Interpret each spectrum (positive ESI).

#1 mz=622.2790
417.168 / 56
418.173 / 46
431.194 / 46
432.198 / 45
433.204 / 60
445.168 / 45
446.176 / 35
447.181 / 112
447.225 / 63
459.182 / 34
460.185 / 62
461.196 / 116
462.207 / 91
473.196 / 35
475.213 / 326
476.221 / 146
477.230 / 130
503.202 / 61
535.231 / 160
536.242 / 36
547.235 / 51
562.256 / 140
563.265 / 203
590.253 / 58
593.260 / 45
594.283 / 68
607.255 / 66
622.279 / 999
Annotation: Neutral losses: CH4O to 590.253, C6H10O4 to 476.221. Collision energy 27.5.

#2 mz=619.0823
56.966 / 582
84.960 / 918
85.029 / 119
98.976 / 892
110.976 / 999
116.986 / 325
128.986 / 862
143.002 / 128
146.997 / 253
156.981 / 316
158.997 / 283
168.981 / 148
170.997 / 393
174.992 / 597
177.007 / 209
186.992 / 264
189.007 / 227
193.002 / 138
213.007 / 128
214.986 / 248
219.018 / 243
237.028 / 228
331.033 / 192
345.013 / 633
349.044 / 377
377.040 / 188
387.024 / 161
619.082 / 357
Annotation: By mass alone: 85.029 C4H5O2+. Collision energy 27.5.

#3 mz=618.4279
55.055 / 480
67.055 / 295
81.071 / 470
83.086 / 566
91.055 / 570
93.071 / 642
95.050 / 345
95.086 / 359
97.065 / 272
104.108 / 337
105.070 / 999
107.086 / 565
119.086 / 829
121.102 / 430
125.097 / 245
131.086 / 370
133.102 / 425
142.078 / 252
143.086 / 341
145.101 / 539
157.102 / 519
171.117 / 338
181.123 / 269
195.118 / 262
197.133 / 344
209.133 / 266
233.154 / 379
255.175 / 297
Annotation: By mass alone: 157.102 C12H13+, 145.101 C11H13+, 143.086 C11H11+, 133.102 C10H13+, 131.086 C10H11+, 125.097 C8H13O+, 121.102 C9H13+, 119.086 C9H11+, 107.086 C8H11+, 105.070 C8H9+, 104.108 C5H14NO+, 97.065 C6H9O+, 95.086 C7H11+, 95.050 C6H7O+, 93.071 C7H9+, 91.055 C7H7+, 83.086 C6H11+, 81.071 C6H9+, 67.055 C5H7+. Often a marker: 104.108 (choline), 91.055 (benzyl or tropylium); isomers are possible. Tentative formulas, best first: C36H61NO5P+, score 0.17. Collision energy 27.5.

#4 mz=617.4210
55.055 / 414 [C4H7+]
67.055 / 298 [C5H7+]
79.055 / 187 [C6H7+]
81.071 / 302 [C6H9+]
83.086 / 637 [C6H11+]
91.055 / 273 [C7H7+]
93.070 / 427 [C7H9+]
95.086 / 336 [C7H11+]
105.070 / 340 [C8H9+]
107.086 / 405 [C8H11+]
119.086 / 419 [C9H11+]
121.102 / 289 [C9H13+]
123.081 / 294 [C8H11O+]
131.085 / 338 [C10H11+]
133.101 / 218 [C10H13+]
137.096 / 194 [C9H13O+]
143.086 / 197 [C11H11+]
145.102 / 452 [C11H13+]
151.076 / 203 [C9H11O2+]
157.102 / 340 [C12H13+]
159.117 / 204 [C12H15+]
165.092 / 540 [C10H13O2+]
171.117 / 275 [C13H15+]
181.123 / 248 [C11H17O2+]
183.117 / 194 [C14H15+]
221.154 / 999 [C14H21O2+]
599.406 / 200
617.419 / 459 [C40H57O5+ precursor]
Annotation: C40H57O5+; most likely C40H56O5 as [M+H]+. No structure assigned. Collision energy 27.5.

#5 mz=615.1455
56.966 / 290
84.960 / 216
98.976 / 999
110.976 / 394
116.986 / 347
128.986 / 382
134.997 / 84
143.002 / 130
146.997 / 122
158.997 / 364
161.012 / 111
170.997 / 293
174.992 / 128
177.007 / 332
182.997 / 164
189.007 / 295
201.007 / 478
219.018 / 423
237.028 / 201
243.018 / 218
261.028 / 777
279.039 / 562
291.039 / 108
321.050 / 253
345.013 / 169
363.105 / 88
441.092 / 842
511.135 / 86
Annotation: Neutral losses: C12H20O10 to 291.039. Collision energy 27.5.

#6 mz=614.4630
55.055 / 219 [C4H7+]
57.034 / 227 [C3H5O+]
67.055 / 771 [C5H7+]
69.071 / 313 [C5H9+]
79.055 / 307 [C6H7+]
81.034 / 771 [C5H5O+]
81.071 / 682 [C6H9+]
83.086 / 428 [C6H11+]
89.060 / 752
91.055 / 404 [C7H7+]
93.070 / 374 [C7H9+]
95.050 / 302 [C6H7O+]
95.086 / 581 [C7H11+]
97.102 / 163 [C7H13+]
105.070 / 305 [C8H9+]
107.086 / 201 [C8H11+]
119.086 / 284 [C9H11+]
121.101 / 209 [C9H13+]
131.086 / 204 [C10H11+]
133.086 / 439
133.101 / 225 [C10H13+]
147.117 / 185 [C11H15+]
177.112 / 171
193.122 / 197 [C12H17O2+]
267.159 / 999
337.274 / 931 [C21H37O3+]
529.390 / 714 [C33H53O5+ (CH11NO3 lost)]
547.398 / 217
Annotation: C34H64NO8+; most likely C34H60O8 as [M+NH4]+. No structure assigned. Collision energy 27.5.

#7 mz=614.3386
60.045 / 999 [C2H6NO+]
67.055 / 130 [C5H7+]
69.034 / 125 [C4H5O+]
74.061 / 50 [C3H8NO+]
79.055 / 88 [C6H7+]
81.034 / 145 [C5H5O+]
81.071 / 129 [C6H9+]
85.029 / 227 [C4H5O2+]
87.008 / 70 [C3H3O3+]
91.055 / 83 [C7H7+]
93.071 / 93 [C7H9+]
95.086 / 101 [C7H11+]
97.029 / 80 [C5H5O2+]
109.029 / 76 [C6H5O2+]
109.102 / 51 [C8H13+]
127.039 / 122 [C6H7O3+]
294.243 / 58 [C18H32NO2+]
303.051 / 127 [C15H11O7+]
304.054 / 177
305.056 / 153
306.059 / 118 [C11H14O10+•]
312.253 / 51 [C18H34NO3+]
330.264 / 95 [C18H36NO4+]
348.275 / 304 [C18H38NO5+]
366.285 / 637 [C18H40NO6+]
570.350 / 71 [C26H52NO12+ (CO2 lost)]
596.327 / 102
614.339 / 871 [C27H52NO14+ precursor]
Annotation: Best ion formula, uncertain: C27H52NO14+. Collision energy 27.5.

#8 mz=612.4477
55.055 / 315 [C4H7+]
57.034 / 214 [C3H5O+]
67.055 / 905 [C5H7+]
69.071 / 279 [C5H9+]
79.055 / 699 [C6H7+]
81.034 / 797 [C5H5O+]
81.071 / 999 [C6H9+]
83.086 / 381 [C6H11+]
91.054 / 563 [C7H7+]
93.070 / 812 [C7H9+]
95.050 / 283 [C6H7O+]
95.086 / 660 [C7H11+]
105.070 / 490 [C8H9+]
107.086 / 355 [C8H11+]
109.102 / 304 [C8H13+]
117.070 / 240 [C9H9+]
119.086 / 433 [C9H11+]
121.101 / 239 [C9H13+]
131.086 / 329 [C10H11+]
133.102 / 200 [C10H13+]
145.101 / 202 [C11H13+]
147.117 / 373 [C11H15+]
159.117 / 208 [C12H15+]
261.223 / 224 [C18H29O+]
267.159 / 802 [C15H23O4+]
335.259 / 742 [C21H35O3+]
527.370 / 457
545.381 / 245
Annotation: C34H62NO8+; most likely C34H58O8 as [M+NH4]+. No structure assigned. Collision energy 27.5.

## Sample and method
Species named by the depositors: Euonymus alatus
Mass spectrometer: Q Exactive
Project: Reference metabolome of Euonymus alatus, several tissues, redundant spectra removed
